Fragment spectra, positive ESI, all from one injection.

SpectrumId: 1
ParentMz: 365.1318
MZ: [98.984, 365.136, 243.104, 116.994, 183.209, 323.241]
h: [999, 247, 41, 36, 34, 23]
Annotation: [M+Na]+ of C20H22O5; best candidate, uncertain: Di(propylene glycol) dibenzoate, CC(COCC(C)OC(=O)c1ccccc1)OC(=O)c1ccccc1. Another ion of the same compound would help confirm this. Retention time: 7.2 min.

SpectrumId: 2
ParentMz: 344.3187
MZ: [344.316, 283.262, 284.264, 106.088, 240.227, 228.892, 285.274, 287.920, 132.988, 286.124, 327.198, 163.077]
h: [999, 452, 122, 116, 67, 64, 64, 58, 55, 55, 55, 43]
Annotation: Tentative composition C20H42NO3+. A better scan would help confirm this. Retention time: 5.8 min.

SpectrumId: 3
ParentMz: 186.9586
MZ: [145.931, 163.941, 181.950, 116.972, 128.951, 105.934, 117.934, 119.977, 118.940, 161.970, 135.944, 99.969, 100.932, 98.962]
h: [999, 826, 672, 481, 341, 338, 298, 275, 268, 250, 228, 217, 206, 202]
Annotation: Likely inorganic or metal-containing ion. Retention time: 10.0 min.

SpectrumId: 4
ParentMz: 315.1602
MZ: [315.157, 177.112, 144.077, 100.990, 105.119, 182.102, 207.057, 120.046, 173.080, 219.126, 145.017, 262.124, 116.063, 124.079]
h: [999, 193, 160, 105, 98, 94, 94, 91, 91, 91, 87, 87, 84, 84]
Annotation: Tentative composition C19H23O4+. A better scan would help confirm this. Retention time: 2.9 min.

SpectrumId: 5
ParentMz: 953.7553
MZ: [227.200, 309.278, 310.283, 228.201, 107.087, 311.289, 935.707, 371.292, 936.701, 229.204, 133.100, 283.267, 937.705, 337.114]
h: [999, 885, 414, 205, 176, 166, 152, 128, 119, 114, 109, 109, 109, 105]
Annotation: Tentative composition C52H105O14+. Another ion of the same compound would help confirm this. Retention time: 7.7 min.
Peak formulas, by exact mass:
m/z 133.100 C10H13+
m/z 227.200 C14H27O2+
m/z 309.278 C20H37O2+
m/z 337.114 C13H21O10+
m/z 371.292 C25H39O2+
m/z 937.705 C51H101O14+ (CH4 lost)

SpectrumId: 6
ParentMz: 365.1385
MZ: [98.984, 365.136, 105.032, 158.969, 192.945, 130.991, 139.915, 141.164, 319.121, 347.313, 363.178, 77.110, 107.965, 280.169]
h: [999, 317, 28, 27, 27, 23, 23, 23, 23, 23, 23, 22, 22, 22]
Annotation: C20H22NaO5+; most likely C20H22O5 as [M+Na]+. No structure assigned. Another ion of the same compound would help confirm this. Retention time: 8.9 min.

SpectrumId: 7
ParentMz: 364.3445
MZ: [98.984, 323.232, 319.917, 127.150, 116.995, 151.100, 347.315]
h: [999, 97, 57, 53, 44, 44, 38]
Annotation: Tentative composition C20H46NO4+. A better scan would help confirm this. Much of the strong signal is not assigned to this ion. Retention time: 7.4 min.

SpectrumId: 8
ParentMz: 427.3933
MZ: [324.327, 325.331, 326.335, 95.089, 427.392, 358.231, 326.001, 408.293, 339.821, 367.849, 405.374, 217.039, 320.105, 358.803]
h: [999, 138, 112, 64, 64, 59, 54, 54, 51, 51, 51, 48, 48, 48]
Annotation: Tentative composition C25H51N2O3+. A better scan would help confirm this. Retention time: 6.3 min.
Possible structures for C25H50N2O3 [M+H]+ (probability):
carboxymethyl-dimethyl-[3-(octadecanoylamino)propyl]azanium, CCCCCCCCCCCCCCCCCC(=O)NCCC[N+](C)(C)CC(=O)[O-]: 0.42
CC(C)CCCCCCCCCCCCCCC(=O)NCCC[N+](C)(C)CC(=O)[O-]: 0.03
something else: 0.55
Peak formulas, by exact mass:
m/z 324.327 C21H42NO+

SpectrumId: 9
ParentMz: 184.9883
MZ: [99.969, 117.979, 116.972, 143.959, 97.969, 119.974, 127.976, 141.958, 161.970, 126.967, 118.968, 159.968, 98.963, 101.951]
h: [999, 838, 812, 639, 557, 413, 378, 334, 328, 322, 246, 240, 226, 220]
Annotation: Likely inorganic or metal-containing ion. A better scan would help confirm this. Retention time: 9.9 min.

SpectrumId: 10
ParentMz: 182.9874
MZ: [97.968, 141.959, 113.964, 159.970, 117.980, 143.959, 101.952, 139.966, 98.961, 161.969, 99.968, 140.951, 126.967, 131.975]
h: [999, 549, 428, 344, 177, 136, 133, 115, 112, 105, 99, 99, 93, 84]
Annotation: Likely inorganic or metal-containing ion. Retention time: 9.9 min.

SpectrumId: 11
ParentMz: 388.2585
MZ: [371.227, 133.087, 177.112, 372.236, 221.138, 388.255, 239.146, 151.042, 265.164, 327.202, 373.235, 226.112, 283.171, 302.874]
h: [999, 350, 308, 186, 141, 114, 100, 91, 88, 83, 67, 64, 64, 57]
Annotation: [M+NH4]+ of C16H34O9, probably Octaethylene glycol, OCCOCCOCCOCCOCCOCCOCCOCCO. Likely class: Organooxygen compounds. Retention time: 2.4 min.
Possible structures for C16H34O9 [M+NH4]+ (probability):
Octaethylene glycol, OCCOCCOCCOCCOCCOCCOCCOCCO: 0.86
something else: 0.14
Peak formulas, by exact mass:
m/z 133.087 C6H13O3+ (*CCOCCOCCO)
m/z 177.112 C8H17O4+ (*CCOCCOCCOCCO)
m/z 239.146 C10H23O6+ (*OCCOCCOCCOCCOCCO)
m/z 283.171 C12H27O7+ (*OCCOCCOCCOCCOCCOCCO)
m/z 327.202 C14H31O8+ (*OCCOCCOCCOCCOCCOCCOCCO)
m/z 371.227 C16H35O9+ (NH3 lost)
m/z 388.255 C16H38NO9+ precursor

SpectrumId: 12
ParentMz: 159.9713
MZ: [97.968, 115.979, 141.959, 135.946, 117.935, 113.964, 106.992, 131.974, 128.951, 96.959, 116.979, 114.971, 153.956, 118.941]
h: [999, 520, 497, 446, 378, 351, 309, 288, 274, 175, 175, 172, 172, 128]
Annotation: Likely inorganic or metal-containing ion. Retention time: 10.0 min.

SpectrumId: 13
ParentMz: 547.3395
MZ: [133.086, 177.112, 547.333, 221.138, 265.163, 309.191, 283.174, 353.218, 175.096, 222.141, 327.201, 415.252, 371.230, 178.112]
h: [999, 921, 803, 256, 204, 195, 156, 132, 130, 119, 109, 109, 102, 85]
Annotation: [M+H]+ of C24H50O13; best candidate, uncertain: dodecaethylene glycol, OCCOCCOCCOCCOCCOCCOCCOCCOCCOCCOCCOCCO. Likely class: Organooxygen compounds. Retention time: 2.8 min.
Possible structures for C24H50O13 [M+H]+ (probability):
dodecaethylene glycol, OCCOCCOCCOCCOCCOCCOCCOCCOCCOCCOCCOCCO: 0.67
something else: 0.33
Peak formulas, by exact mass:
m/z 133.086 C6H13O3+
m/z 175.096 C8H15O4+
m/z 177.112 C8H17O4+
m/z 221.138 C10H21O5+
m/z 265.163 C12H25O6+
m/z 283.174 C12H27O7+
m/z 309.191 C14H29O7+
m/z 327.201 C14H31O8+
m/z 353.218 C16H33O8+
m/z 415.252 C18H39O10+
m/z 547.333 C24H51O13+ precursor

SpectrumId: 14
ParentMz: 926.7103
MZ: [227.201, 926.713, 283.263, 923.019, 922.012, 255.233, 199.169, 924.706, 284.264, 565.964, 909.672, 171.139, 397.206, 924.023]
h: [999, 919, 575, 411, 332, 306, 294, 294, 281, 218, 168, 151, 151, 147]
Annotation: Tentative composition C58H97NNaO6+. Another ion of the same compound would help confirm this. Retention time: 7.7 min.

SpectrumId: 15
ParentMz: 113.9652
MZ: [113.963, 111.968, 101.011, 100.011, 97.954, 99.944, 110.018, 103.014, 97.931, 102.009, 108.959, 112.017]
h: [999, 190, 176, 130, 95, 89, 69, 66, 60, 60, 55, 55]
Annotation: Likely inorganic or metal-containing ion. A better scan would help confirm this. Retention time: 9.9 min.

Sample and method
Sample origin: Homo sapiens
MS platform: maXis
Run details: material: skin swab
Dataset: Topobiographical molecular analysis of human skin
